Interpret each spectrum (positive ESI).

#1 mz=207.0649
166.0499 / 999; 175.0389 / 603 = C10H7O3+; 147.0440 / 432 = C9H7O2+; 119.0493 / 420 = C8H7O+;
149.0598 / 259 = C9H9O2+; 180.0653 / 236; 165.0420 / 223; 207.0651 / 216 = C11H11O4+ (precursor);
91.0547 / 183 = C7H7+; 149.0472 / 182
ID: Tentative composition C11H11O4+. Elutes at 2.5 min.
Chance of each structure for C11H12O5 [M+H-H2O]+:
Sinapic acid, COc1cc(C=CC(=O)O)cc(OC)c1O, p=0.20
other, p=0.80

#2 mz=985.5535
493.2807 / 999; 494.2835 / 331; 265.0856 / 162; 155.1178 / 89 = C8H15N2O+;
229.2021 / 64 = C11H25N4O+; 251.0699 / 61; 464.2540 / 54; 98.0968 / 47 = C6H12N+;
450.2382 / 36; 214.1911 / 36
ID: Tentative composition C56H73N8O8+. Elutes at 2.2 min.

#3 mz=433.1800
196.0604 / 999 = C9H10NO4+; 166.0499 / 713 = C8H8NO3+; 224.0552 / 200 = C10H10NO5+; 181.0367 / 148 = C8H7NO4+•;
194.0448 / 145 = C9H8NO4+; 155.0702 / 89 = C8H11O3+; 153.0545 / 87 = C8H9O3+; 225.0628 / 76;
167.0535 / 74; 195.0522 / 70
ID: Ion C18H29N2O10+, likely [M+NH4]+ of C18H25NO10; structure open. Elutes at 2.5 min.

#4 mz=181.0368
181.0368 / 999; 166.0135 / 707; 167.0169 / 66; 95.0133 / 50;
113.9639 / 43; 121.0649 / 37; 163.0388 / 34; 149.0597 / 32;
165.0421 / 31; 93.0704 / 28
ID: Reads as calcium adduct ion (CaC2H11N3O4+). Elutes at 2.2 min.

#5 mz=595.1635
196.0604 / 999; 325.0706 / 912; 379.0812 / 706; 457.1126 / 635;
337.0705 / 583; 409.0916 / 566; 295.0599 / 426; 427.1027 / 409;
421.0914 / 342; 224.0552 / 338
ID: Composition C27H31O15+; not identified further. This scan alone may not settle the call. Elutes at 2.1 min.

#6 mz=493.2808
493.2805 / 999 = C28H37N4O4+ (precursor); 265.0856 / 596; 155.1178 / 361 = C8H15N2O+; 251.0700 / 224 = C16H11O3+;
229.2020 / 186 = C11H25N4O+; 119.0493 / 174 = C8H7O+; 98.0968 / 162 = C6H12N+; 266.0889 / 141;
464.2538 / 107 = C27H34N3O4+; 100.0760 / 106 = C5H10NO+
ID: Tentatively O=C1C2c3cc(ccc3OC2c2ccc(O)cc2)C2CC(O)=NCCCN1CCCCNCCCN2 or a related isomer (C28H36N4O4, [M+H]+). Class: 2-arylbenzofuran flavonoids. Elutes at 2.2 min.
Chance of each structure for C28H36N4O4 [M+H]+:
O=C1C2c3cc(ccc3OC2c2ccc(O)cc2)C2CC(O)=NCCCN1CCCCNCCCN2, p=0.35
O=C1CC2NCCCNCCCCN(CCCN1)C(=O)C=Cc1ccc(O)c(c1)Oc1ccc2cc1, p=0.12
O=C1CC2NCCCNCCCCN(CCCN1)C(=O)C1c3c(cccc32)OC1c1ccc(O)cc1, p=0.11
O=C1CC2NCCCCNCCCN(CCCN1)C(=O)C1c3cc2ccc3OC1c1ccc(O)cc1, p=0.06
other, p=0.36

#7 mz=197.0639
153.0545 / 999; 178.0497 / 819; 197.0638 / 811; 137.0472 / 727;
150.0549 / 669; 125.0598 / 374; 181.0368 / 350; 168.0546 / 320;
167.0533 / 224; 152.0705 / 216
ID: Ion C9H10NO4+, likely [M+H]+ of C9H9NO4; structure open. The selected precursor is its M+1 isotope peak. Elutes at 2.5 min.

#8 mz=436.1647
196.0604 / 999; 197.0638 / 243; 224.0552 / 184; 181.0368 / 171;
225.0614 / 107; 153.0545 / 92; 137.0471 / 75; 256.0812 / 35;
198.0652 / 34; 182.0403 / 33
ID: Ion C17H27N2O11+, likely [M+NH4]+ of C17H23NO11; structure open. The selected precursor is its M+1 isotope peak. Elutes at 2.4 min.

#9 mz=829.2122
426.1005 / 999; 185.0421 / 611 = C6H10NaO5+; 231.0474 / 349; 427.1038 / 205;
203.0525 / 137; 191.0552 / 129 = C7H11O6+; 186.0456 / 42; 409.0981 / 34;
246.0371 / 29; 218.0421 / 25
ID: Tentative composition C32H42N2NaO22+. Class: Organooxygen compounds. Elutes at 2.1 min.

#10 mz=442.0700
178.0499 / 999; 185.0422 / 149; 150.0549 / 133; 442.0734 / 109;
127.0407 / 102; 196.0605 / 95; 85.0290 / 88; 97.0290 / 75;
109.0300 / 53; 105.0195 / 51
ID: Low-mass fragments fit 97.0290 C5H5O2+, 85.0290 C4H5O2+. No confident formula. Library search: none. Elutes at 2.1 min.

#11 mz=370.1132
208.0637 / 999; 149.0473 / 523 = C8H7NO2+•; 165.0421 / 429 = C8H7NO3+•; 120.0446 / 289 = C7H6NO+;
167.0726 / 236 = C12H9N+•; 166.0499 / 212 = C8H8NO3+; 125.0598 / 197 = C7H9O2+; 109.0651 / 188 = C7H9O+;
95.0496 / 175 = C6H7O+; 137.0597 / 171 = C8H9O2+
ID: Ion C16H20NO9+, likely [M+H]+ of C16H19NO9; structure open. Elutes at 2.4 min.

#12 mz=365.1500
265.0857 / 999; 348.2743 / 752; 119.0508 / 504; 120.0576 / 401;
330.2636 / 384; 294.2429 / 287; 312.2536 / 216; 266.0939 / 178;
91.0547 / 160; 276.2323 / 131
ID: Tentative composition C21H21N2O4+. Some main peaks are unassigned, so the spectrum may be mixed. Elutes at 2.1 min.

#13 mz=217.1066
155.0702 / 999 = C8H11O3+; 173.0808 / 927 = C8H13O4+; 217.1069 / 771 = C10H17O5+ (precursor); 111.0443 / 592 = C6H7O2+;
129.0547 / 244 = C6H9O3+; 83.0497 / 148 = C5H7O+; 101.0601 / 144 = C5H9O2+; 89.0602 / 114 = C4H9O2+;
174.0841 / 107; 156.0736 / 102
ID: Tentatively Lactone G (AA-DEG), O=C1CCCCC(=O)OCCOCCO1 or a related isomer (C10H16O5, [M+H]+). Elutes at 2.4 min.
Chance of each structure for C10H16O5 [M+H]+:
Lactone G (AA-DEG), O=C1CCCCC(=O)OCCOCCO1, p=0.31
other, p=0.69

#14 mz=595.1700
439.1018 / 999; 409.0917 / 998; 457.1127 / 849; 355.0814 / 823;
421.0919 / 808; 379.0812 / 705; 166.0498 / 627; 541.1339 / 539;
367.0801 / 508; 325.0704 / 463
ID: Composition C27H31O15+; not identified further. Elutes at 2.3 min.

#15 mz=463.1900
196.0604 / 999 = C9H10NO4+; 224.0552 / 225 = C10H10NO5+; 181.0368 / 141 = C8H7NO4+•; 225.0625 / 141;
197.0638 / 121; 153.0545 / 83 = C8H9O3+; 256.0811 / 58 = C11H14NO6+; 137.0472 / 55;
152.0706 / 41 = C8H10NO2+; 164.0363 / 28
ID: Ion C19H31N2O11+, likely [M+NH4]+ of C19H27NO11; structure open. Elutes at 2.3 min.

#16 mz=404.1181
224.0553 / 999 = C10H10NO5+; 196.0605 / 762 = C9H10NO4+; 208.0604 / 342 = C10H10NO4+; 181.0369 / 198 = C8H7NO4+•;
225.0589 / 151; 137.0472 / 126 = C7H7NO2+•; 197.0639 / 99; 153.0547 / 95 = C8H9O3+;
179.0576 / 50; 226.0720 / 46 = C10H12NO5+
ID: Tentatively COc1ccc2c(c1OC)OC(OC1OC(CO)C(O)C(O)C1O)C(=O)N2O or a related isomer (C16H21NO11, [M+H]+). Class: Organooxygen compounds. Elutes at 2.1 min.
Chance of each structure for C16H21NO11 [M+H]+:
COc1ccc2c(c1OC)OC(OC1OC(CO)C(O)C(O)C1O)C(=O)N2O, p=0.58
COc1cc2c(cc1OC)N(O)C(=O)C(OC1OC(CO)C(O)C(O)C1O)O2 (in silico), p=0.03
other, p=0.39

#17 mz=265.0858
119.0494 / 999 = C8H7O+; 120.0575 / 808 = C8H8O+•; 196.0604 / 470; 265.0862 / 450 = C17H13O3+ (precursor);
91.0547 / 417 = C7H7+; 146.0364 / 213 = C9H6O2+•; 224.0552 / 121; 145.0284 / 97 = C9H5O2+;
121.0604 / 83; 197.0638 / 66
ID: Composition C17H13O3+; not identified further. This scan alone may not settle the call. Elutes at 2.2 min.

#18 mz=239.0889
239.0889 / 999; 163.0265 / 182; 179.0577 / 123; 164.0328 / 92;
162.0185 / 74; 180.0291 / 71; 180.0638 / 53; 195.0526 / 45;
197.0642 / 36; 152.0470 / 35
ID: Composition C10H16NaO5+; not identified further. Another ion of the same compound would help confirm this. Elutes at 2.4 min.

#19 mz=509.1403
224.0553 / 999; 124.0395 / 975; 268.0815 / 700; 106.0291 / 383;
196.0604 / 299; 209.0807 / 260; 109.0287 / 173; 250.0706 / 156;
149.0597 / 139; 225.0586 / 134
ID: Low-mass fragments fit 109.0287 C6H5O2+. Candidate ion formulas, none certain: C22H25N2O12+ (97% of fragment height). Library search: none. Elutes at 2.5 min.

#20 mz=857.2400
409.0979 / 999; 440.1163 / 309; 246.0373 / 277 = C10H9NNaO5+; 410.1024 / 250;
185.0421 / 215 = C6H10NaO5+; 169.0472 / 184 = C6H10NaO4+; 231.0474 / 179; 157.0472 / 131 = C5H10NaO4+;
113.0213 / 116 = C3H6NaO3+; 96.0188 / 104
ID: Tentative composition C34H46N2NaO22+. Elutes at 2.3 min.
Chance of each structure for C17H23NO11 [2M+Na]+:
HDM2BOA-glucoside, COc1ccc2c(c1OC)OC(OC1OC(CO)C(O)C(O)C1O)C(=O)N2OC, p=0.30
other, p=0.70

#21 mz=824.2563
224.0553 / 999 = C10H10NO5+; 196.0605 / 601 = C9H10NO4+; 242.0658 / 545 = C10H12NO6+; 225.0589 / 134;
181.0369 / 108 = C8H7NO4+•; 197.0638 / 66; 243.0691 / 65; 153.0545 / 49 = C8H9O3+;
137.0471 / 29; 164.0342 / 18
ID: Ion C32H46N3O22+, likely [2M+NH4]+ of C16H21NO11; structure open. Another ion of the same compound would help confirm this. Elutes at 2.1 min.

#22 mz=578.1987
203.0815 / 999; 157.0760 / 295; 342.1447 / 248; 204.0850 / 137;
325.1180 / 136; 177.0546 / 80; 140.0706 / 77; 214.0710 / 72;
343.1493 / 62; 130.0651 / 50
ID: Low-mass fragments fit 157.0760 C10H9N2+, 130.0651 C9H8N+. No confident formula. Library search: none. Elutes at 2.1 min.

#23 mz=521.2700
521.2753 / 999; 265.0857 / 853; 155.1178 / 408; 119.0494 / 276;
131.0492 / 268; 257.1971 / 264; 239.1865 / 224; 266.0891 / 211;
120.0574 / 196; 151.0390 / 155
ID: No confident formula. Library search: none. Elutes at 2.2 min.

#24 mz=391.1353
194.0448 / 999 = C9H8NO4+; 166.0499 / 908 = C8H8NO3+; 149.0233 / 354 = C8H5O3+; 212.0553 / 242 = C9H10NO5+;
154.0498 / 138 = C7H8NO3+; 195.0482 / 125; 167.0533 / 87; 138.0550 / 57 = C7H8NO2+;
85.0290 / 52 = C4H5O2+; 110.0604 / 50 = C6H8NO+
ID: [M+NH4]+ of C15H19NO10; probably DIMBOA + O-Hex, COc1ccc2c(c1)OC(OC1OC(CO)C(O)C(O)C1O)C(=O)N2O or a near isomer. Class: Organooxygen compounds. Elutes at 2.1 min.
Chance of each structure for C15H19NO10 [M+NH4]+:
DIMBOA + O-Hex, COc1ccc2c(c1)OC(OC1OC(CO)C(O)C(O)C1O)C(=O)N2O, p=0.90
other, p=0.10

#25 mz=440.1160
409.0978 / 999 = C16H20NNaO10+•; 246.0372 / 639 = C10H9NNaO5+; 169.0472 / 536 = C6H10NaO4+; 185.0421 / 392 = C6H10NaO5+;
157.0473 / 308 = C5H10NaO4+; 113.0213 / 299 = C3H6NaO3+; 410.1021 / 285; 96.0187 / 283;
141.0522 / 274 = C5H10NaO3+; 97.0265 / 268 = C3H6NaO2+
ID: Ion C17H23NNaO11+, likely [M+Na]+ of C17H23NO11; structure open. Elutes at 2.3 min.
Chance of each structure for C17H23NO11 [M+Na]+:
HDM2BOA-glucoside, COc1ccc2c(c1OC)OC(OC1OC(CO)C(O)C(O)C1O)C(=O)N2OC, p=0.44
other, p=0.56

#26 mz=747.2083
194.0448 / 999 = C9H8NO4+; 166.0499 / 879 = C8H8NO3+; 212.0553 / 366 = C9H10NO5+; 178.0498 / 111 = C9H8NO3+;
195.0483 / 105; 167.0533 / 84; 110.0603 / 48 = C6H8NO+; 196.0612 / 48 = C9H10NO4+;
138.0550 / 38; 213.0586 / 36
ID: Tentative composition C30H39N2O20+. Class: Organooxygen compounds. Elutes at 2.0 min.
Chance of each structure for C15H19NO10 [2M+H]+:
DIMBOA + O-Hex, COc1ccc2c(c1)OC(OC1OC(CO)C(O)C(O)C1O)C(=O)N2O, p=0.30
other, p=0.70

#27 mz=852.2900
196.0604 / 999 = C9H10NO4+; 224.0553 / 357 = C10H10NO5+; 256.0814 / 245 = C11H14NO6+; 181.0369 / 129 = C8H7NO4+•;
225.0619 / 109 = C7H13O8+; 197.0638 / 104; 153.0545 / 65 = C8H9O3+; 137.0471 / 39;
257.0848 / 32; 238.0709 / 28
ID: Ion C34H50N3O22+, likely [2M+NH4]+ of C17H23NO11; structure open. Another ion of the same compound would help confirm this. Elutes at 2.4 min.

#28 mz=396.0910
185.0420 / 999 = C6H10NaO5+; 231.0474 / 394 = C7H12NaO7+; 203.0526 / 174 = C6H12NaO6+; 396.0909 / 141 = C15H19NNaO10+ (precursor);
186.0456 / 71; 379.0877 / 43; 232.0512 / 41; 169.0473 / 35;
149.0598 / 32; 161.0446 / 30
ID: [M+Na]+ of C15H19NO10; probably DIMBOA + O-Hex, COc1ccc2c(c1)OC(OC1OC(CO)C(O)C(O)C1O)C(=O)N2O or a near isomer. Elutes at 2.1 min.
Chance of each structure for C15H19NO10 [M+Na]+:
DIMBOA + O-Hex, COc1ccc2c(c1)OC(OC1OC(CO)C(O)C(O)C1O)C(=O)N2O, p=0.85
other, p=0.15

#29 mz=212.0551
166.0498 / 999 = C8H8NO3+; 194.0447 / 719 = C9H8NO4+; 110.0603 / 314 = C6H8NO+; 95.0496 / 182 = C6H7O+;
167.0702 / 141; 138.0549 / 136 = C7H8NO2+; 123.0442 / 125 = C7H7O2+; 122.0602 / 108 = C7H8NO+;
167.0534 / 106; 195.0482 / 100
ID: [M+H]+ of C9H9NO5, probably DIMBOA, COc1ccc2c(c1)OC(O)C(=O)N2O. Class: Benzoxazines. Elutes at 2.2 min.
Chance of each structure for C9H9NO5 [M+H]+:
DIMBOA, COc1ccc2c(c1)OC(O)C(=O)N2O, p=0.79
other, p=0.21

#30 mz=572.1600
541.1401 / 999 = C21H28NNaO14+•; 347.0948 / 966 = C12H20NaO10+; 201.0370 / 758 = C6H10NaO6+; 542.1448 / 377;
185.0450 / 370 = C8H9O5+; 331.1003 / 367 = C12H20NaO9+; 169.0471 / 314 = C6H10NaO4+; 348.0995 / 292;
141.0540 / 284 = C7H9O3+; 202.0444 / 282
ID: Tentative composition C22H31NNaO15+. Elutes at 2.2 min.

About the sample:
Source: Zea mays
MS platform: Q-Exactive
Method: Q-Exactive LC-MS/MS
Health: healthy
Dataset: 3D-Maize I
Accession: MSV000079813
